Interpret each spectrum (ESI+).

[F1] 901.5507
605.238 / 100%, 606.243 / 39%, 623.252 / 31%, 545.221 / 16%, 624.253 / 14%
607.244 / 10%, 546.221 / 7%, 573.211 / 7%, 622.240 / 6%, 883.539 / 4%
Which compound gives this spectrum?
[M+H]+ of C55H72N4O7; a weak lead is C=Cc1c(C)c2cc3nc(c4c5[nH]c(cc6nc(cc1[nH]2)C(C=O)=C6CC)c(C)c5C(=O)C4(O)C(=O)OC)C(CCC(=O)OCC=C(C)CCCC(C)CCCC(C)CCCC(C)C)C3C or something close to it. (p = 0.52). Retention 11.1 min.
Peak formulas, by exact mass: 623.252 C35H35N4O7+; 605.238 C35H33N4O6+; 573.211 C34H29N4O5+; 546.221 C30H32N3O7+; 545.221 C33H29N4O4+
Structure candidates for C55H72N4O7 [M+H]+, most likely first: C=Cc1c(C)c2cc3nc(c4c5[nH]c(cc6nc(cc1[nH]2)C(C=O)=C6CC)c(C)c5C(=O)C4(O)C(=O)OC)C(CCC(=O)OCC=C(C)CCCC(C)CCCC(C)CCCC(C)C)C3C (52%); not listed (48%)

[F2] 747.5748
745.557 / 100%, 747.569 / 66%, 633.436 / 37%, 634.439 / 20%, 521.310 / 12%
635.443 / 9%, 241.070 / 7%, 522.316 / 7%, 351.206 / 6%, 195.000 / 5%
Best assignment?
Best ion formula, uncertain: C43H80NaO8+. This ion alone may not settle the call. Retention 11.1 min.

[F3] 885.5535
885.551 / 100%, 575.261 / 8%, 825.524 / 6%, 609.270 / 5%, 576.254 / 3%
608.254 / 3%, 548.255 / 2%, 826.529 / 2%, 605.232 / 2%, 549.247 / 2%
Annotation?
Best ion formula, uncertain: C55H73N4O6+. The call may need more than this one scan. (p = 0.55). Retention 11.2 min.
Peak formulas, by exact mass: 885.551 C55H73N4O6+ precursor; 825.524 C54H69N2O5+ loss of CH4N2O; 609.270 C35H37N4O6+; 575.261 C35H35N4O4+; 549.247 C33H33N4O4+; 548.255 C34H34N3O4+
Structure candidates for C55H72N4O6 [M+H]+, most likely first: C=CC1=C(C)C2=NC1=CC1=NC(=C(CC)C1=CO)C=c1[nH]c3c(c1C)C(=O)C(C(=O)OC)C=3C1=NC(=C2)C(C)C1CCC(=O)OCC=C(C)CCCC(C)CCCC(C)CCCC(C)C (19%); C=CC1=C(C)C2=NC1=CC1=NC(=CC3=NC4=C(C5=NC(=C2)C(C)C5CCC(=O)OCC=C(C)CCCC(C)CCCC(C)CCCC(C)C)C(O)(C(=O)OC)C(=O)C4=C3C)C(CC)=C1C (3%); not listed (78%)

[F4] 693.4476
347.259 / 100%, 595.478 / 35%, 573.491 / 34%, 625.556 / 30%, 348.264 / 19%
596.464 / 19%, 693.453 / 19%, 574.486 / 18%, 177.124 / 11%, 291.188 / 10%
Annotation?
Tentatively the lipid PA 34:3 (C37H67O8P, [M+Na]+). Retention 11.3 min.

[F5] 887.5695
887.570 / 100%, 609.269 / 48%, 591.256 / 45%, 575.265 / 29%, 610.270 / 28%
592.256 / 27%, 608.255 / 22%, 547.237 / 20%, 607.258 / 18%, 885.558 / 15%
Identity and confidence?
Best ion formula, uncertain: C55H75N4O6+. (p = 0.55). Retention 11.3 min.
Peak formulas, by exact mass: 887.570 C55H75N4O6+ precursor; 609.269 C35H37N4O6+; 592.256 C36H36N2O6+•; 591.256 C35H35N4O5+; 575.265 C35H35N4O4+; 547.237 C35H33NO5+•
Structure candidates for C55H74N4O6 [M+H]+, most likely first: Bacteriochlorophyll B, CC=C1c2cc3[nH]c4c(c3C)C(=O)C(C(=O)OC)c4c3nc(cc4[nH]c(cc(n2)C1C)c(C(C)=O)c4C)C(C)C3CCC(=O)OCC=C(C)CCCC(C)CCCC(C)CCCC(C)C (20%); C=Cc1c2[nH]c(c1C)C=C1NC(=C3c4[nH]c(c(C)c4C(=O)C3C(=O)OC)C=c3[nH]c(c(C=O)c3CC)=C2)C(CCC(=O)OCC=C(C)CCCC(C)CCCC(C)CCCC(C)C)C1C (5%); not listed (75%)

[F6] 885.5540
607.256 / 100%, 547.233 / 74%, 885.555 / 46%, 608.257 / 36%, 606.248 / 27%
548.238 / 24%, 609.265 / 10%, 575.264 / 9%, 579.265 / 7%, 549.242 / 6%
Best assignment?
Ion C55H73N4O6+, likely [M+H]+ of C55H72N4O6; structure open. (p = 0.90). Retention 11.4 min.
Peak formulas, by exact mass: 885.555 C55H73N4O6+ precursor; 607.256 C35H35N4O6+; 606.248 C35H34N4O6+•; 575.264 C35H35N4O4+; 547.233 C33H31N4O4+
Structure candidates for C55H72N4O6 [M+H]+, most likely first: C=CC1=C(C)C2=NC1=CC1=NC(=C(CC)C1=CO)C=c1[nH]c3c(c1C)C(=O)C(C(=O)OC)C=3C1=NC(=C2)C(C)C1CCC(=O)OCC=C(C)CCCC(C)CCCC(C)CCCC(C)C (30%); C=CC1=C(C)C2=NC1=CC1=NC(=CC3=NC4=C(C5=NC(=C2)C(C)C5CCC(=O)OCC=C(C)CCCC(C)CCCC(C)CCCC(C)C)C(O)(C(=O)OC)C(=O)C4=C3C)C(CC)=C1C (7%); C=CC1=C2C=C3N=C(C=c4[nH]c5c(c4C)C(=O)C(C(=O)OC)C=5C4=NC(=CC(=N2)C1=CO)C(C)C4CCC(=O)OCC=C(C)CCCC(C)CCCC(C)CCCC(C)C)C(CC)=C3C (4%); not listed (59%)

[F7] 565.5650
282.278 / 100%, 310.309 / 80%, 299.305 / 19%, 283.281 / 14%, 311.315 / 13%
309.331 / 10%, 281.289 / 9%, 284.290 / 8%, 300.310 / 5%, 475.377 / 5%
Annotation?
[M+H]+ of C36H72N2O2; probably N-[2-(hexadecanoylamino)ethyl]octadecanamide, CCCCCCCCCCCCCCCCCC(=O)NCCNC(=O)CCCCCCCCCCCCCCC or a near isomer. This scan alone may not settle the call. (p = 0.74). Retention 11.4 min.
Peak formulas, by exact mass: 310.309 C20H40NO+; 299.305 C18H39N2O+; 282.278 C18H36NO+
Structure candidates for C36H72N2O2 [M+H]+, most likely first: N-[2-(hexadecanoylamino)ethyl]octadecanamide, CCCCCCCCCCCCCCCCCC(=O)NCCNC(=O)CCCCCCCCCCCCCCC (74%); not listed (26%)

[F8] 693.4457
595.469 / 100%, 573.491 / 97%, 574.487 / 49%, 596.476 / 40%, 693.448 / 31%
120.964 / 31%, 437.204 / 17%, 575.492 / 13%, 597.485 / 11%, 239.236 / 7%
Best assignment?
Best ion formula, uncertain: C37H67NaO8P+. This scan alone may not settle the call. Retention 11.6 min.

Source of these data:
Sample origin: Acer (maple)
MS platform: maXis
Method: maXis Q-TOF, C18, positive ESI
Material: maple leaves
Extract: DCM:MeOH 2:1
Dataset: 3DAtta texana fungus garden
Tags: Atta texana, Fungus-growing Atta texana
